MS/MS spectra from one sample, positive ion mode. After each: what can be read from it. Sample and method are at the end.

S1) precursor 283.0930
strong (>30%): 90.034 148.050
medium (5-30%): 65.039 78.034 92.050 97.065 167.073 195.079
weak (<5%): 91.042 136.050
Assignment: [M+H]+ of C13H10N6O2; a weak lead is 1-(benzotriazol-1-yloxymethoxy)benzotriazole, c1ccc2c(c1)nnn2OCOn1nnc2ccccc21 or something close to it. Retention 16.1 min.
Candidates for C13H10N6O2 [M+H]+, with the chance of each: 37% 1-(benzotriazol-1-yloxymethoxy)benzotriazole, c1ccc2c(c1)nnn2OCOn1nnc2ccccc21; 6% N,N'-bis(2,1,3-benzoxadiazol-4-yl)methanediamine, c1cc(NCNc2cccc3nonc23)c2nonc2c1; 57% something else

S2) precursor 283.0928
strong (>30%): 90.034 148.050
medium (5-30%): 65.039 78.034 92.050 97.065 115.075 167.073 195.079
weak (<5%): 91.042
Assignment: [M+H]+ of C13H10N6O2; a weak lead is 1-(benzotriazol-1-yloxymethoxy)benzotriazole, c1ccc2c(c1)nnn2OCOn1nnc2ccccc21 or something close to it. Retention 16.2 min.
Candidates for C13H10N6O2 [M+H]+, with the chance of each: 37% 1-(benzotriazol-1-yloxymethoxy)benzotriazole, c1ccc2c(c1)nnn2OCOn1nnc2ccccc21; 6% N,N'-bis(2,1,3-benzoxadiazol-4-yl)methanediamine, c1cc(NCNc2cccc3nonc23)c2nonc2c1; 57% something else

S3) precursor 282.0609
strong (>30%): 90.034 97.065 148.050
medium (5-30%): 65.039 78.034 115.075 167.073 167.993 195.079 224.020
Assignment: By mass alone: 148.050 C7H6N3O+, 97.065 C6H9O+, 90.034 C6H4N+. Retention 16.2 min.

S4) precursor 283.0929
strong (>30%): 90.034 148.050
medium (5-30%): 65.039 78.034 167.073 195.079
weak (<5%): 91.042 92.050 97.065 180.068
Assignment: [M+H]+ of C13H10N6O2; a weak lead is 1-(benzotriazol-1-yloxymethoxy)benzotriazole, c1ccc2c(c1)nnn2OCOn1nnc2ccccc21 or something close to it. Retention 16.1 min.
Candidates for C13H10N6O2 [M+H]+, with the chance of each: 37% 1-(benzotriazol-1-yloxymethoxy)benzotriazole, c1ccc2c(c1)nnn2OCOn1nnc2ccccc21; 6% N,N'-bis(2,1,3-benzoxadiazol-4-yl)methanediamine, c1cc(NCNc2cccc3nonc23)c2nonc2c1; 57% something else

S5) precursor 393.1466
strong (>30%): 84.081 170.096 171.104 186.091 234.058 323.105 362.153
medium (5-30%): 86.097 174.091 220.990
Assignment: Probably not a sample metabolite as such: calcium adduct ion, CaC15H30N2O5Cl+. Retention 16.1 min.

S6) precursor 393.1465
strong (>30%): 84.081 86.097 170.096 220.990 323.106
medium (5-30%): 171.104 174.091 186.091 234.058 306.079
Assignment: Fragment formulas: 323.106 C15H19N2O4S+, 170.096 C12H12N+, 84.081 C5H10N+. C19H25N2O5S+; most likely C19H24N2O5S as [M+H]+. No structure assigned. Retention 16.1 min.

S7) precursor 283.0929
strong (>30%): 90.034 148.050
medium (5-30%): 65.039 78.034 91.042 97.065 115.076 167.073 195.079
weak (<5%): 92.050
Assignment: [M+H]+ of C13H10N6O2; a weak lead is 1-(benzotriazol-1-yloxymethoxy)benzotriazole, c1ccc2c(c1)nnn2OCOn1nnc2ccccc21 or something close to it. Retention 16.1 min.
Candidates for C13H10N6O2 [M+H]+, with the chance of each: 37% 1-(benzotriazol-1-yloxymethoxy)benzotriazole, c1ccc2c(c1)nnn2OCOn1nnc2ccccc21; 6% N,N'-bis(2,1,3-benzoxadiazol-4-yl)methanediamine, c1cc(NCNc2cccc3nonc23)c2nonc2c1; 57% something else

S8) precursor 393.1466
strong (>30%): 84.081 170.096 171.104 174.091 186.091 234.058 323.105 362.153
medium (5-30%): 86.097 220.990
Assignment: Probably not a sample metabolite as such: calcium adduct ion, CaC15H30N2O5Cl+. Retention 16.1 min.

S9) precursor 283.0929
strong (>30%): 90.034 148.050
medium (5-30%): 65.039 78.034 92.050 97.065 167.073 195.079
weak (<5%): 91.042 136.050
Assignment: Peaks explained: 148.050 C7H6N3O+, 90.034 C6H4N+. [M+H]+ of C13H10N6O2; a weak lead is 1-(benzotriazol-1-yloxymethoxy)benzotriazole, c1ccc2c(c1)nnn2OCOn1nnc2ccccc21 or something close to it. Retention 16.2 min.
Candidates for C13H10N6O2 [M+H]+, with the chance of each: 37% 1-(benzotriazol-1-yloxymethoxy)benzotriazole, c1ccc2c(c1)nnn2OCOn1nnc2ccccc21; 6% N,N'-bis(2,1,3-benzoxadiazol-4-yl)methanediamine, c1cc(NCNc2cccc3nonc23)c2nonc2c1; 57% something else

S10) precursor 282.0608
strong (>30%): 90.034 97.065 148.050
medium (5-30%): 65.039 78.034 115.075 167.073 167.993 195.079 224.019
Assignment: By mass alone: 148.050 C7H6N3O+, 97.065 C6H9O+, 90.034 C6H4N+. Retention 16.2 min.

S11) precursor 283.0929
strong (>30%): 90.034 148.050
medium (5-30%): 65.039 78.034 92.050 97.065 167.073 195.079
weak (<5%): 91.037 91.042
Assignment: [M+H]+ of C13H10N6O2; a weak lead is 1-(benzotriazol-1-yloxymethoxy)benzotriazole, c1ccc2c(c1)nnn2OCOn1nnc2ccccc21 or something close to it. Retention 16.1 min.
Candidates for C13H10N6O2 [M+H]+, with the chance of each: 37% 1-(benzotriazol-1-yloxymethoxy)benzotriazole, c1ccc2c(c1)nnn2OCOn1nnc2ccccc21; 6% N,N'-bis(2,1,3-benzoxadiazol-4-yl)methanediamine, c1cc(NCNc2cccc3nonc23)c2nonc2c1; 57% something else

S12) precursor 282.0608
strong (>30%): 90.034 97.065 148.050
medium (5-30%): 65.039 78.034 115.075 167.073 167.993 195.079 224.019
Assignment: By mass alone: 148.050 C7H6N3O+, 97.065 C6H9O+, 90.034 C6H4N+. Retention 16.2 min.

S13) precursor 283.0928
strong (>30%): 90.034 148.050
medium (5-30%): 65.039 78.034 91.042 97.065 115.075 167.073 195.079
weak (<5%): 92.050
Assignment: Peaks explained: 148.050 C7H6N3O+, 90.034 C6H4N+, 78.034 C5H4N+. [M+H]+ of C13H10N6O2; a weak lead is 1-(benzotriazol-1-yloxymethoxy)benzotriazole, c1ccc2c(c1)nnn2OCOn1nnc2ccccc21 or something close to it. Retention 16.2 min.
Candidates for C13H10N6O2 [M+H]+, with the chance of each: 37% 1-(benzotriazol-1-yloxymethoxy)benzotriazole, c1ccc2c(c1)nnn2OCOn1nnc2ccccc21; 6% N,N'-bis(2,1,3-benzoxadiazol-4-yl)methanediamine, c1cc(NCNc2cccc3nonc23)c2nonc2c1; 57% something else

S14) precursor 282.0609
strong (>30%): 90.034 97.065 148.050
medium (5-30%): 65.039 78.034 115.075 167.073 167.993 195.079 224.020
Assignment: By mass alone: 97.065 C6H9O+, 90.034 C6H4N+, 78.034 C5H4N+. Retention 16.2 min.

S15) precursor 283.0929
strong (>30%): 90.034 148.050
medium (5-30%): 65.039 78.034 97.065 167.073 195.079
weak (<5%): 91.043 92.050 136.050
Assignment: [M+H]+ of C13H10N6O2; a weak lead is 1-(benzotriazol-1-yloxymethoxy)benzotriazole, c1ccc2c(c1)nnn2OCOn1nnc2ccccc21 or something close to it. Retention 16.1 min.
Candidates for C13H10N6O2 [M+H]+, with the chance of each: 37% 1-(benzotriazol-1-yloxymethoxy)benzotriazole, c1ccc2c(c1)nnn2OCOn1nnc2ccccc21; 6% N,N'-bis(2,1,3-benzoxadiazol-4-yl)methanediamine, c1cc(NCNc2cccc3nonc23)c2nonc2c1; 57% something else

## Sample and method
Source given for the study: environmental samples
Study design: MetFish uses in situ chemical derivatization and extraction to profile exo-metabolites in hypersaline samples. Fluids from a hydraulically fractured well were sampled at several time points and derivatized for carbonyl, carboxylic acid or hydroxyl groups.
Run details: method: carboxylic derivatization
Title: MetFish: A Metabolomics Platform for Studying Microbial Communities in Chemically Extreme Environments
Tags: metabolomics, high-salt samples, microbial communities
